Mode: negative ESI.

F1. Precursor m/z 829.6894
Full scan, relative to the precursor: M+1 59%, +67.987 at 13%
253.2158 100 C16H29O2-
281.2471 96 C18H33O2-
311.2214 52 C18H31O4-
282.2506 48
293.2102 44 C18H29O3-
254.2193 43
576.4685 37
312.2257 26
279.2311 23 C18H31O2-
547.4354 23 C34H59O5-
548.4364 21
575.4661 20 C36H63O5-
294.2154 19
550.4561 19
345.0884 18
574.4125 14
158.8189 12
172.0877 12
Annotation: Best ion formula, uncertain: C52H93O7-. Elutes at 8.8 min. CE 35.

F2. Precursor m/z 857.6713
279.2315 100 C18H31O2-
281.2467 90 C18H33O2-
797.6506 75 C46H90N2O6P- loss of C2H4O2
280.2347 67
282.2505 66
575.4602 44
312.2243 31
574.4517 28
293.2102 27 C18H29O3-
311.2205 24
577.4745 24
576.4676 17
295.2267 15 C18H31O3-
294.2136 15
297.2408 15 C18H33O3-
721.4975 10
283.2529 10
168.0418 9 C4H11NO4P-
Annotation: Likely the lipid SM 42:2;O2 (C47H93N2O6P, [M+HCOO]-). The spectrum may be mixed. Elutes at 8.8 min. CE 35.

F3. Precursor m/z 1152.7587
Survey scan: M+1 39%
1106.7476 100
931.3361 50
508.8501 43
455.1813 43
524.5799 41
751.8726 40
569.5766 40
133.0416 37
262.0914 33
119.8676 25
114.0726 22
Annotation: Ion formula C59H110NO20-; adduct and structure open. This scan alone may not settle the call. Much of the strong signal is not assigned to this ion. Elutes at 8.8 min. CE 35.

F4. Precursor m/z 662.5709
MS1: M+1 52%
616.5660 100 C40H74NO3- loss of CH2O2
137.8602 15
181.9768 14
316.7318 13
271.9648 13
620.1796 13
166.0905 11
Annotation: Best ion formula, uncertain: C41H76NO5-. Elutes at 8.8 min. CE 35.

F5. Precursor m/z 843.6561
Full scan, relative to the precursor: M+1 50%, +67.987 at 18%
784.6384 100
168.0420 15 C4H11NO4P-
783.6352 4 C45H88N2O6P- loss of C2H4O2
237.0815 2
100.9329 2
599.3058 2
169.0454 2
686.1492 2
175.0196 2
158.9743 2
680.8973 2
296.1322 2
223.8181 1
592.7554 1
174.0333 1
189.1412 1
201.8986 1
Annotation: [M+HCOO]- of SM 41:2;O2, C46H91N2O6P. This scan alone may not settle the call. Elutes at 8.8 min. CE 35.

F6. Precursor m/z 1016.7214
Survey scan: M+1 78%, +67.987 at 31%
970.7161 100 C54H100NO13- loss of CH2O2
703.9252 5
365.3402 5 C24H45O2-
929.6408 5
573.1405 5
353.2080 5 C23H29O3-
758.7178 4
273.8230 4
140.9457 3
173.7881 3
127.9000 3
Annotation: Ion formula C55H102NO15-; adduct and structure open. Likely class: Sphingolipids. This scan alone may not settle the call. Elutes at 8.8 min. CE 35.

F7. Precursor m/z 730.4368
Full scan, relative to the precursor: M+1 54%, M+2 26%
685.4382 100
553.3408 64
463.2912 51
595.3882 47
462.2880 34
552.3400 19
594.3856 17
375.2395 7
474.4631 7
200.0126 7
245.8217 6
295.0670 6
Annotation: Candidate ion formulas, none certain: C37H64NO13- (score 0.23, explains 96%). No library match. Elutes at 8.8 min. CE 35.

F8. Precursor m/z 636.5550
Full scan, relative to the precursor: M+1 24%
590.5501 100 C38H72NO3- loss of CH2O2
226.2168 16 C14H28NO-
601.8240 15
280.0103 14
101.0778 13
Annotation: Best ion formula, uncertain: C39H74NO5-. Elutes at 8.8 min. CE 35.

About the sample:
Source: Homo sapiens
Acquired on: Obitrap ID-X Tribrid
Sample: decomposition stage: Skeletonised; material: tibial bone; time: 872 days post-mortem; clinical group: deceased body donor; method: HILIC, negative ESI, metabolomics
Study: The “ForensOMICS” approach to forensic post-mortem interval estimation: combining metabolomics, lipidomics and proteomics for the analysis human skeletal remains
